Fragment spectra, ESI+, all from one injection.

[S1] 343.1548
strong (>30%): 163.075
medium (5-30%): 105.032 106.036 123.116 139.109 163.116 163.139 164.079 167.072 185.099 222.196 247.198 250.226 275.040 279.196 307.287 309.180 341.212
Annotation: Likely Di(propylene glycol) dibenzoate, CC(COCC(C)OC(=O)c1ccccc1)OC(=O)c1ccccc1 or a close isomer (C20H22O5, [M+H]+). (p = 0.74). Eluted at 5.9 min.
Chance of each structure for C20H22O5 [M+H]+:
Di(propylene glycol) dibenzoate, CC(COCC(C)OC(=O)c1ccccc1)OC(=O)c1ccccc1 43%
2-(2-benzoyloxypropoxy)propyl benzoate, CC(COC(=O)c1ccccc1)OCC(C)OC(=O)c1ccccc1 3%
none of these 54%
Annotated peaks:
167.072 C9H11O3+
163.075 C10H11O2+
123.116 C9H15+
105.032 C7H5O+

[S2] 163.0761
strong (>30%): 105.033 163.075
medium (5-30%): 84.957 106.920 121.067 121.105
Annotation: Tentative composition C10H11O2+. Possibly formed in the source. (p = 0.54). Eluted at 5.9 min.
Annotated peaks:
163.075 C10H11O2+ (precursor)
105.033 C7H5O+ (loss of C3H6O)

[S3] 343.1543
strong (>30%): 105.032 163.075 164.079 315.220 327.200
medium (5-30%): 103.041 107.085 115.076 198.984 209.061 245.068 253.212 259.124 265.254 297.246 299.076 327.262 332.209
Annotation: Ion C20H23O5+, likely [M+H]+ of C20H22O5; structure open. Much of the strong signal is not assigned to this ion. Eluted at 6.0 min.

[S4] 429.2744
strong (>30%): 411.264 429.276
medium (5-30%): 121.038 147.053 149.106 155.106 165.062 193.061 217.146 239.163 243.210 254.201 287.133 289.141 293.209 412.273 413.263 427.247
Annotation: Losses from the precursor: H2O to 411.264. Ranked ion formulas (unconfirmed): C25H37N2O4+ (score 0.66, explains 74%); C22H41N2O4S+ (score 0.14, explains 87%). The first would be C25H36N2O4 as [M+H]+. Under C25H37N2O4+: peaks explained: 411.264 C25H35N2O3+, 293.209 C18H29O3+, 289.141 C17H21O4+, 243.210 C18H27+, 239.163 C14H23O3+, 193.061 C9H9N2O3+, 155.106 C9H15O2+, 149.106 C9H13N2+. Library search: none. Eluted at 6.0 min.

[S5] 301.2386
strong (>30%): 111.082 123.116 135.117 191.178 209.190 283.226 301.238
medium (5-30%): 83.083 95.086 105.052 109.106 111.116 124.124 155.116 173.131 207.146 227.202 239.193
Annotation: Tentative composition C17H33O4+. Eluted at 6.0 min.

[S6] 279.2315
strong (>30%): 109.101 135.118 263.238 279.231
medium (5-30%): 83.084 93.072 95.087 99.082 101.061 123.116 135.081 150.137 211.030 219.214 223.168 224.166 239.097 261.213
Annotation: Tentative composition C18H31O2+. Eluted at 6.0 min.

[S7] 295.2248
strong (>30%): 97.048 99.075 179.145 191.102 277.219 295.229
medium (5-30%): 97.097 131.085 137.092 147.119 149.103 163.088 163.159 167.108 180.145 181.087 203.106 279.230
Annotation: The ion is C18H31O3+. A better scan would help confirm this. Eluted at 6.1 min.

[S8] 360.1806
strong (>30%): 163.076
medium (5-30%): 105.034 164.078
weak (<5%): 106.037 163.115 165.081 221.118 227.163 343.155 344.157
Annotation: Tentatively Di(propylene glycol) dibenzoate, CC(COCC(C)OC(=O)c1ccccc1)OC(=O)c1ccccc1 (C20H22O5, [M+NH4]+). Class: Benzene and substituted derivatives. (p = 0.63). Eluted at 6.1 min.
Chance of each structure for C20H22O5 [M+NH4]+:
Di(propylene glycol) dibenzoate, CC(COCC(C)OC(=O)c1ccccc1)OC(=O)c1ccccc1 63%
2-(2-benzoyloxypropoxy)propyl benzoate, CC(COC(=O)c1ccccc1)OCC(C)OC(=O)c1ccccc1 14%
2-(1-benzoyloxypropan-2-yloxy)propyl benzoate, CC(COC(=O)c1ccccc1)OC(C)COC(=O)c1ccccc1 6%
3-(3-benzoyloxypropoxy)propyl benzoate, O=C(OCCCOCCCOC(=O)c1ccccc1)c1ccccc1 4%
none of these 13%
Annotated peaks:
163.076 C10H11O2+
105.034 C7H5O+

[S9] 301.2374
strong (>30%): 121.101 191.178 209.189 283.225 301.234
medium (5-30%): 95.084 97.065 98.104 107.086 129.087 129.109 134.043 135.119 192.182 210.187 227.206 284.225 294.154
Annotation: Probably MG 14:1, C17H32O4, as [M+H]+. (p = 0.74). Eluted at 6.1 min.
Annotated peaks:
301.234 C17H33O4+ (precursor)
283.225 C17H31O3+ (loss of H2O)
209.189 C14H25O+ (loss of C3H8O3)
191.178 C14H23+
135.119 C10H15+
121.101 C9H13+
107.086 C8H11+
97.065 C6H9O+
95.084 C7H11+

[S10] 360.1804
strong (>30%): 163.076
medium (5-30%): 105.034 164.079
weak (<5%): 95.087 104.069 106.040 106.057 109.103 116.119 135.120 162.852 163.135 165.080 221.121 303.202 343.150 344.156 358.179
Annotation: Tentatively Di(propylene glycol) dibenzoate, CC(COCC(C)OC(=O)c1ccccc1)OC(=O)c1ccccc1 (C20H22O5, [M+NH4]+). Class: Benzene and substituted derivatives. (p = 0.62). Eluted at 6.1 min.
Chance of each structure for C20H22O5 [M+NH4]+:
Di(propylene glycol) dibenzoate, CC(COCC(C)OC(=O)c1ccccc1)OC(=O)c1ccccc1 62%
2-(2-benzoyloxypropoxy)propyl benzoate, CC(COC(=O)c1ccccc1)OCC(C)OC(=O)c1ccccc1 14%
2-(1-benzoyloxypropan-2-yloxy)propyl benzoate, CC(COC(=O)c1ccccc1)OC(C)COC(=O)c1ccccc1 6%
3-(3-benzoyloxypropoxy)propyl benzoate, O=C(OCCCOCCCOC(=O)c1ccccc1)c1ccccc1 4%
none of these 14%
Annotated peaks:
163.076 C10H11O2+
105.034 C7H5O+

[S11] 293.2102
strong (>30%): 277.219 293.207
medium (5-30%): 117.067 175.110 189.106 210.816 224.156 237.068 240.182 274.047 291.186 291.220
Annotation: Tentative composition C16H30NaO3+. Another ion of the same compound would help confirm this. Eluted at 6.2 min.

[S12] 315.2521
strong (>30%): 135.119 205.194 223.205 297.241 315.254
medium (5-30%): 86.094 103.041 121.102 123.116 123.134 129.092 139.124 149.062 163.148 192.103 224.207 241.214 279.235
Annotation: Probably MG 15:1, C18H34O4, as [M+H]+. (p = 0.74). Eluted at 6.4 min.
Annotated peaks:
315.254 C18H35O4+ (precursor)
297.241 C18H33O3+ (loss of H2O)
279.235 C18H31O2+ (loss of 2 H2O)
241.214 C15H29O2+ (loss of C3H6O2)
223.205 C15H27O+ (loss of C3H8O3)
205.194 C15H25+
163.148 C12H19+
129.092 C7H13O2+
123.116 C9H15+
121.102 C9H13+

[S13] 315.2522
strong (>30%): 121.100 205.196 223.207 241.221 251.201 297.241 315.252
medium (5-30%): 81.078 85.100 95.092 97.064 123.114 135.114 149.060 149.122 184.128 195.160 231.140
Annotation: Tentatively the lipid MG 15:1 (C18H34O4, [M+H]+). Eluted at 6.4 min.

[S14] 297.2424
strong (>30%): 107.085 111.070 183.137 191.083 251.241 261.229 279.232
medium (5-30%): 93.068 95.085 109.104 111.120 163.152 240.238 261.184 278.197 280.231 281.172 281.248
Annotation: Tentative composition C18H33O3+. Much of the strong signal is not assigned to this ion. Eluted at 6.4 min.

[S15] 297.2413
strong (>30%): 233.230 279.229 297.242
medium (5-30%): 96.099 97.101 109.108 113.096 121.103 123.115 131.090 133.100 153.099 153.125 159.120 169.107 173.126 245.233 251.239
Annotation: Ion C18H33O3+, likely [M+H]+ of C18H32O3; structure open. Eluted at 6.4 min.

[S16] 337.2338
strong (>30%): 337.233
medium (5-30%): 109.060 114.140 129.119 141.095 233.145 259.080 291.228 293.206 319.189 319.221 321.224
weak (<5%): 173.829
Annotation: The ion is C18H34NaO4+. Another ion of the same compound would help confirm this. Eluted at 6.4 min.

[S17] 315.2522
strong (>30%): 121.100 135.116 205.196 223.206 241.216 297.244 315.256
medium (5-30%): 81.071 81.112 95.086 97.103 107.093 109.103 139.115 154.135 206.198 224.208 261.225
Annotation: Ion C18H35O4+, likely [M+H]+ of C18H34O4; structure open. Class: Glycerolipids. (p = 0.87). Eluted at 6.4 min.
Annotated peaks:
315.256 C18H35O4+ (precursor)
297.244 C18H33O3+ (loss of H2O)
241.216 C15H29O2+ (loss of C3H6O2)
223.206 C15H27O+ (loss of C3H8O3)
205.196 C15H25+
135.116 C10H15+
121.100 C9H13+
109.103 C8H13+
97.103 C7H13+
95.086 C7H11+
81.071 C6H9+

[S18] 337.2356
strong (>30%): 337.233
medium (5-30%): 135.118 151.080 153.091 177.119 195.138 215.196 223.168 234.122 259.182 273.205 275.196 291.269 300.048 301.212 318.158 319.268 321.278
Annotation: The ion is C18H34NaO4+. Another ion of the same compound would help confirm this. Eluted at 6.4 min.

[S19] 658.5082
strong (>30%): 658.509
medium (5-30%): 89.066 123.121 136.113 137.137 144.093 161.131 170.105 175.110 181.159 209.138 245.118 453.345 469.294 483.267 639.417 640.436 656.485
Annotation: Tentative composition C33H72NO11+. A better scan would help confirm this. Eluted at 6.5 min.

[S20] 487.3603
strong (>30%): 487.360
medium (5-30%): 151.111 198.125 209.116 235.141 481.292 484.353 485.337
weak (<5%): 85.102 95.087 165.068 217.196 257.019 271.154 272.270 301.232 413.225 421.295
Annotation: By mass alone: 95.087 C7H11+, 85.102 C6H13+. Formula: undetermined. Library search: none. Eluted at 6.5 min.

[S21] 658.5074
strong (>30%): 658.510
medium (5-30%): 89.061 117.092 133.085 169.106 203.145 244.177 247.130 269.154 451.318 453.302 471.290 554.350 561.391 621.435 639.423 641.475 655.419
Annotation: Tentative composition C33H72NO11+. A better scan would help confirm this. Eluted at 6.5 min.

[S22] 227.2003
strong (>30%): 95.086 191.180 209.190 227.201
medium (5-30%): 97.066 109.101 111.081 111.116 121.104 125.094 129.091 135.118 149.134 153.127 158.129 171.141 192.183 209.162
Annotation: Tentatively delta-Tetradecalactone, CCCCCCCCCC1CCCC(=O)O1 or a related isomer (C14H26O2, [M+H]+). (p = 0.50). Eluted at 6.5 min.
Chance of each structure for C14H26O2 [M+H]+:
delta-Tetradecalactone, CCCCCCCCCC1CCCC(=O)O1 36%
gamma-Tetradecalactone, CCCCCCCCCCC1CCC(=O)O1 7%
8-heptyloxocan-2-one, CCCCCCCC1CCCCCC(=O)O1 4%
none of these 53%
Annotated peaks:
227.201 C14H27O2+ (precursor)
209.190 C14H25O+ (loss of H2O)
191.180 C14H23+ (loss of 2 H2O)
153.127 C10H17O+ (loss of C4H10O)
149.134 C11H17+ (loss of C3H10O2)
129.091 C7H13O2+ (loss of C7H14)
111.116 C8H15+
111.081 C7H11O+
109.101 C8H13+
97.066 C6H9O+
95.086 C7H11+

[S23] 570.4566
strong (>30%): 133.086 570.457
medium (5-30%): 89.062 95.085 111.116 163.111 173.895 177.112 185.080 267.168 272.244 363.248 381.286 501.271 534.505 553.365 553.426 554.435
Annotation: Tentative composition C29H64NO9+. A better scan would help confirm this. Eluted at 6.5 min.

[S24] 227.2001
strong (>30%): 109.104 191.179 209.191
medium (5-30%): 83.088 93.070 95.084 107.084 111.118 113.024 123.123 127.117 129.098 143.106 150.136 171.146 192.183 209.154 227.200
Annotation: The ion is C14H27O2+. Much of the strong signal is not assigned to this ion. Eluted at 6.6 min.

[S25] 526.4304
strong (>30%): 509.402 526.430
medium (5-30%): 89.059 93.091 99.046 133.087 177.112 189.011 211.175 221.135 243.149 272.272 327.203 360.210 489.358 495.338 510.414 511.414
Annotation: Tentative composition C27H60NO8+. A better scan would help confirm this. Eluted at 6.6 min.

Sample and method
Organism or sample type: Homo sapiens
Mass spectrometer: maXis
Time: Week 11
Method: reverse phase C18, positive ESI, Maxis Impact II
Clinical group: healthy
Material: skin swab, upper back
Title: Lululemon clothes study
